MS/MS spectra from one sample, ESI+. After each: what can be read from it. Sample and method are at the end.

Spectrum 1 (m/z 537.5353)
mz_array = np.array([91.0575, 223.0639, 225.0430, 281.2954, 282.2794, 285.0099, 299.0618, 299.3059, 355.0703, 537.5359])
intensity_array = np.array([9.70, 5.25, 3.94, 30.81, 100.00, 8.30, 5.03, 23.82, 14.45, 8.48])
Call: Tentatively N-[2-(hexadecanoylamino)ethyl]hexadecanamide, CCCCCCCCCCCCCCCC(=O)NCCNC(=O)CCCCCCCCCCCCCCC or a related isomer (C34H68N2O2, [M+H]+). Class: Fatty Acyls. Retention 11.3 min.
Candidates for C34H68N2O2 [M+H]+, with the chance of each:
- N-[2-(hexadecanoylamino)ethyl]hexadecanamide, CCCCCCCCCCCCCCCC(=O)NCCNC(=O)CCCCCCCCCCCCCCC: 57%
- other: 43%
Peaks:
- 281.2954 C18H37N2+
- 282.2794 C18H36NO+
- 299.3059 C18H39N2O+
- 537.5359 C34H69N2O2+ (precursor)

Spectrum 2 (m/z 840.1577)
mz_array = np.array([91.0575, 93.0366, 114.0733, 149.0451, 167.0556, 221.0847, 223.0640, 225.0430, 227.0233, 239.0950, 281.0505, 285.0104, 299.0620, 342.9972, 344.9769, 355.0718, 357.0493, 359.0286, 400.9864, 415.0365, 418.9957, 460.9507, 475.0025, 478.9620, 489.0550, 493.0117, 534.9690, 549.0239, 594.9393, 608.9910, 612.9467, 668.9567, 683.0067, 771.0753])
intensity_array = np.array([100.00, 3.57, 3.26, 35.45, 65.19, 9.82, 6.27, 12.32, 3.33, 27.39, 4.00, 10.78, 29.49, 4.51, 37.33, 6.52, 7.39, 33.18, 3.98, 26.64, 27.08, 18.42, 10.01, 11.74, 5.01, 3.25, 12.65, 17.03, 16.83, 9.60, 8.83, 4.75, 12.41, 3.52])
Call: Reads as siloxane background ion. Retention 11.3 min.

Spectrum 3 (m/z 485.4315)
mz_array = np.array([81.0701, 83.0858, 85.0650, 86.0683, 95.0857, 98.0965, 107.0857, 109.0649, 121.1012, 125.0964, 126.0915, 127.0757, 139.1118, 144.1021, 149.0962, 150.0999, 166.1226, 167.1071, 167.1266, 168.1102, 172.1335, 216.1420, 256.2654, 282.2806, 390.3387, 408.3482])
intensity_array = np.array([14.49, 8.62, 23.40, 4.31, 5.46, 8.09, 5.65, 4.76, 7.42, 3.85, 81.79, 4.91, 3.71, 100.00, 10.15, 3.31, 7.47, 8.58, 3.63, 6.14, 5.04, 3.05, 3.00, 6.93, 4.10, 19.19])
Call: Ion formula probably C28H57N2O4+. Retention 11.3 min.
Peaks:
- 81.0701 C6H9+
- 83.0858 C6H11+
- 85.0650 C5H9O+
- 95.0857 C7H11+
- 98.0965 C6H12N+
- 107.0857 C8H11+
- 109.0649 C7H9O+
- 121.1012 C9H13+
- 126.0915 C7H12NO+
- 127.0757 C7H11O2+
- 144.1021 C7H14NO2+
- 149.0962 C10H13O+
- 166.1226 C10H16NO+
- 167.1071 C10H15O2+
- 172.1335 C9H18NO2+
- 408.3482 C25H46NO3+ (C3H11NO lost)

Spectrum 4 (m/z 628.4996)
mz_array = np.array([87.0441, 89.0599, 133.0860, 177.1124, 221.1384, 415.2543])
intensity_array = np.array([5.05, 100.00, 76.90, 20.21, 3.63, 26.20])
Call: Tentatively CCCCCCCCCCCCCCOCCOCCOCCOCCOCCOCCOCCOCCOCCO or a related isomer (C32H66O10, [M+NH4]+). Class: Organooxygen compounds. Retention 11.3 min.
Candidates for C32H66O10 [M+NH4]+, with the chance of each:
- CCCCCCCCCCCCCCOCCOCCOCCOCCOCCOCCOCCOCCOCCO: 66%
- other: 34%
Peaks:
- 87.0441 C4H7O2+
- 89.0599 C4H9O2+
- 133.0860 C6H13O3+
- 177.1124 C8H17O4+
- 415.2543 C18H39O10+

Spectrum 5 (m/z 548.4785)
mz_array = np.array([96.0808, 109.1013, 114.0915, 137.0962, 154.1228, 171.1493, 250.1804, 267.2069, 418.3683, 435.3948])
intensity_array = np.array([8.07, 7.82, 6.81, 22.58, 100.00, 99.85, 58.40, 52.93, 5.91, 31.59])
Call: Ranked ion formulas (unconfirmed): C33H62N3O3+ 0.82. If right, neutral C33H61N3O3, [M+H]+. Assuming C33H62N3O3+: fragments: 435.3948 C27H51N2O2+, 418.3683 C27H48NO2+, 267.2069 C15H27N2O2+, 250.1804 C15H24NO2+, 171.1493 C9H19N2O+, 154.1228 C9H16NO+, 137.0962 C9H13O+, 114.0915 C6H12NO+, 109.1013 C8H13+, 96.0808 C6H10N+. Retention 11.3 min.

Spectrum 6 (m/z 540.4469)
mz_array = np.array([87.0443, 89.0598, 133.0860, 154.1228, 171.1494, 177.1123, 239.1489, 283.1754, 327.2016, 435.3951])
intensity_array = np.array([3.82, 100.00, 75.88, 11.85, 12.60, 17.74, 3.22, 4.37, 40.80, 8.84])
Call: Tentatively CCCCCCCCCCCCCCOCCOCCOCCOCCOCCOCCOCCO or a related isomer (C28H58O8, [M+NH4]+). Class: Organooxygen compounds. Retention 11.3 min.
Candidates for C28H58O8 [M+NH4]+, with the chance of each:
- CCCCCCCCCCCCCCOCCOCCOCCOCCOCCOCCOCCO: 60%
- other: 40%
Peaks:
- 154.1228 C9H16NO+
- 283.1754 C12H27O7+
- 327.2016 C14H31O8+

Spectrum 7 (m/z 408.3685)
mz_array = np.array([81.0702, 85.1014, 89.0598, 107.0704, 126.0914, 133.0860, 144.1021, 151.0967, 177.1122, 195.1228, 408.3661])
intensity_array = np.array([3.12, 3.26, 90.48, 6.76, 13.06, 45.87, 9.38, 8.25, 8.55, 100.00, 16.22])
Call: Tentatively 2-[2-[2-(2-tetradecoxyethoxy)ethoxy]ethoxy]ethanol, CCCCCCCCCCCCCCOCCOCCOCCOCCO or a related isomer (C22H46O5, [M+NH4]+). Class: Organooxygen compounds. Retention 11.4 min.
Candidates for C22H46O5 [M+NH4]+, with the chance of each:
- 2-[2-[2-(2-tetradecoxyethoxy)ethoxy]ethoxy]ethanol, CCCCCCCCCCCCCCOCCOCCOCCOCCO: 63%
- other: 37%
Peaks:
- 107.0704 C4H11O3+
- 151.0967 C6H15O4+
- 195.1228 C8H19O5+
- 408.3661 C22H50NO5+ (precursor)

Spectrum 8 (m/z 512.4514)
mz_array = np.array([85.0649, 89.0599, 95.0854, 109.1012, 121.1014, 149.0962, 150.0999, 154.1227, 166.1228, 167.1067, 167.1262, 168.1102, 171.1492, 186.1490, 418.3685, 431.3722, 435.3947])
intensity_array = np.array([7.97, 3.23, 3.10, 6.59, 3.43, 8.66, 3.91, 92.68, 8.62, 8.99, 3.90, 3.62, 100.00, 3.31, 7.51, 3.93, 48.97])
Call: Small ions: 171.1492 C9H19N2O+, 167.1067 C10H15O2+, 166.1228 C10H16NO+, 154.1227 C9H16NO+, 149.0962 C10H13O+, 109.1012 C8H13+, 85.0649 C5H9O+. Retention 11.4 min.

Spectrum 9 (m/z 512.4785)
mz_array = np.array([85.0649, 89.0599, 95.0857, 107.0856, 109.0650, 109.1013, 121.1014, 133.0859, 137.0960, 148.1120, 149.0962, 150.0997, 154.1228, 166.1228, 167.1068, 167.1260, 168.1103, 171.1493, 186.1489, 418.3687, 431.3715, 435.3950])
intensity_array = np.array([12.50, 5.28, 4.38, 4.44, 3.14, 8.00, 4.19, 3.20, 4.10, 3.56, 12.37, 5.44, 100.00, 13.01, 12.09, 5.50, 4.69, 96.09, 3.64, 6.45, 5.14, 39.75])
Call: Ranked ion formulas (unconfirmed): C30H62N3O3+ 0.45. Small ions: 171.1493 C9H19N2O+, 167.1068 C10H15O2+, 166.1228 C10H16NO+, 154.1228 C9H16NO+, 149.0962 C10H13O+, 109.1013 C8H13+, 89.0599 C4H9O2+, 85.0649 C5H9O+. Retention 11.4 min.

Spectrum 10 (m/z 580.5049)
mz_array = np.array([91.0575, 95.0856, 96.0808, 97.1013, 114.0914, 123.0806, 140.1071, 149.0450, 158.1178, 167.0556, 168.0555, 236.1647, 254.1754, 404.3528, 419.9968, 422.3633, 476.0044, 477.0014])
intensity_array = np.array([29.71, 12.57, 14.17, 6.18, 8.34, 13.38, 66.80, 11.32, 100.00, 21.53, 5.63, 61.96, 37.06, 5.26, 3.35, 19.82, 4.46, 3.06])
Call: Ion formula probably C34H66N3O4+. This ion alone may not settle the call. Retention 11.4 min.
Peaks:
- 95.0856 C7H11+
- 96.0808 C6H10N+
- 97.1013 C7H13+
- 114.0914 C6H12NO+
- 123.0806 C8H11O+
- 140.1071 C8H14NO+
- 158.1178 C8H16NO2+
- 236.1647 C14H22NO2+
- 254.1754 C14H24NO3+
- 404.3528 C26H46NO2+
- 422.3633 C26H48NO3+

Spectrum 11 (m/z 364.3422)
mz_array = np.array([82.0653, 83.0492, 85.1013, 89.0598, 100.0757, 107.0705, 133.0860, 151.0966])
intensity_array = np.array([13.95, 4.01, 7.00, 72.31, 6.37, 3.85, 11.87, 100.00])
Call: Tentatively 2-[2-(2-tetradecoxyethoxy)ethoxy]ethanol, CCCCCCCCCCCCCCOCCOCCOCCO or a related isomer (C20H42O4, [M+NH4]+). Class: Organooxygen compounds. Retention 11.4 min.
Candidates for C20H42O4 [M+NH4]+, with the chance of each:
- 2-[2-(2-tetradecoxyethoxy)ethoxy]ethanol, CCCCCCCCCCCCCCOCCOCCOCCO: 59%
- other: 41%
Peaks:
- 83.0492 C5H7O+
- 85.1013 C6H13+
- 151.0966 C6H15O4+

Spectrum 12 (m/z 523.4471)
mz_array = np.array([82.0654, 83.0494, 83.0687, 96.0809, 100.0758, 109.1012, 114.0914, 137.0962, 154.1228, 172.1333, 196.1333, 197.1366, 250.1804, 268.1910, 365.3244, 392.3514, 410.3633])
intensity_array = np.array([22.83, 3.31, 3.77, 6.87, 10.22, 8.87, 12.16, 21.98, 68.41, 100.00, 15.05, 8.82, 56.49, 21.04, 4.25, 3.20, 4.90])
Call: Ion formula probably C31H59N2O4+. Retention 11.4 min.
Peaks:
- 82.0654 C5H8N+
- 96.0809 C6H10N+
- 100.0758 C5H10NO+
- 109.1012 C8H13+
- 114.0914 C6H12NO+
- 137.0962 C9H13O+
- 154.1228 C9H16NO+
- 172.1333 C9H18NO2+
- 196.1333 C11H18NO2+
- 250.1804 C15H24NO2+
- 268.1910 C15H26NO3+
- 410.3633 C25H48NO3+

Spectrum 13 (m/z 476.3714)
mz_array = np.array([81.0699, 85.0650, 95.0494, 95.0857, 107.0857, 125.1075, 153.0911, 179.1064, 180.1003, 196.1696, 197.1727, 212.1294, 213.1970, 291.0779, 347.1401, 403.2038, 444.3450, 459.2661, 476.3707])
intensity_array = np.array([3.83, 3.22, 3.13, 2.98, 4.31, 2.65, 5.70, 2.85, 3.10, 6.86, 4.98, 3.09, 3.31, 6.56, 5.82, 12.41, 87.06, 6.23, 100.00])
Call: Precursor loses CH4O to 444.3450. Small ions: 153.0911 C9H13O2+. Retention 11.4 min.

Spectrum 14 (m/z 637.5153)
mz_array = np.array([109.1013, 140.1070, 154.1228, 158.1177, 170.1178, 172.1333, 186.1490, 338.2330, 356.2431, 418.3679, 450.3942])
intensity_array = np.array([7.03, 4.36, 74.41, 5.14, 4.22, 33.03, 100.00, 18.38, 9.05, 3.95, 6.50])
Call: Ion formula probably C37H69N2O6+. Retention 11.4 min.
Peaks:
- 109.1013 C8H13+
- 140.1070 C8H14NO+
- 154.1228 C9H16NO+
- 158.1177 C8H16NO2+
- 170.1178 C9H16NO2+
- 172.1333 C9H18NO2+
- 186.1490 C10H20NO2+
- 338.2330 C19H32NO4+
- 356.2431 C19H34NO5+
- 450.3942 C28H52NO3+

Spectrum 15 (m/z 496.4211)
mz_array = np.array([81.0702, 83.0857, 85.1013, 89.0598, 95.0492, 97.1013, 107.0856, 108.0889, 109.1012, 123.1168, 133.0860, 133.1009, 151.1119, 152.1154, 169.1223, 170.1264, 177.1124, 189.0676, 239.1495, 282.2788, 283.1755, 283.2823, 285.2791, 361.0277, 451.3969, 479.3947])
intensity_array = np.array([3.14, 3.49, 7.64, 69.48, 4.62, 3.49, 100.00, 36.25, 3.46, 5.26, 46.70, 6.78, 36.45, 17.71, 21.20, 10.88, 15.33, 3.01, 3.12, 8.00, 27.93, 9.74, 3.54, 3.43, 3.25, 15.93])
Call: Tentatively 3,6,9,12,15,18-Hexaoxadotriacontan-1-ol, CCCCCCCCCCCCCCOCCOCCOCCOCCOCCOCCO or a related isomer (C26H54O7, [M+NH4]+). Retention 11.4 min.
Candidates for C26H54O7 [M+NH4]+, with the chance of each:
- 3,6,9,12,15,18-Hexaoxadotriacontan-1-ol, CCCCCCCCCCCCCCOCCOCCOCCOCCOCCOCCO: 27%
- other: 73%
Peaks:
- 85.1013 C6H13+
- 95.0492 C6H7O+
- 107.0856 C8H11+
- 123.1168 C9H15+
- 133.1009 C10H13+
- 151.1119 C10H15O+
- 169.1223 C10H17O2+
- 283.1755 C12H27O7+
- 479.3947 C26H55O7+ (NH3 lost)

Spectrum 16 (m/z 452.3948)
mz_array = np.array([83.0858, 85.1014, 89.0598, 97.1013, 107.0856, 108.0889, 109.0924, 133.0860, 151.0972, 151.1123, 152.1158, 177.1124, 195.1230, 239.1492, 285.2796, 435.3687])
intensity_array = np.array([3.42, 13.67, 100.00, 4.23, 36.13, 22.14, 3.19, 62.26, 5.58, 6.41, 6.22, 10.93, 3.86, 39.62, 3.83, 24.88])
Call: Tentatively CCCCCCCCCCCCCCOCCOCCOCCOCCOCCO or a related isomer (C24H50O6, [M+NH4]+). Class: Organooxygen compounds. Retention 11.4 min.
Candidates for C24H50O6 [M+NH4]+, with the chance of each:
- CCCCCCCCCCCCCCOCCOCCOCCOCCOCCO: 22%
- other: 78%
Peaks:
- 85.1014 C6H13+
- 97.1013 C7H13+
- 107.0856 C8H11+
- 151.0972 C6H15O4+
- 151.1123 C10H15O+
- 239.1492 C10H23O6+
- 435.3687 C24H51O6+ (NH3 lost)

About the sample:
Source given for the study: environmental samples
Mass spectrometer: Q Exactive
Study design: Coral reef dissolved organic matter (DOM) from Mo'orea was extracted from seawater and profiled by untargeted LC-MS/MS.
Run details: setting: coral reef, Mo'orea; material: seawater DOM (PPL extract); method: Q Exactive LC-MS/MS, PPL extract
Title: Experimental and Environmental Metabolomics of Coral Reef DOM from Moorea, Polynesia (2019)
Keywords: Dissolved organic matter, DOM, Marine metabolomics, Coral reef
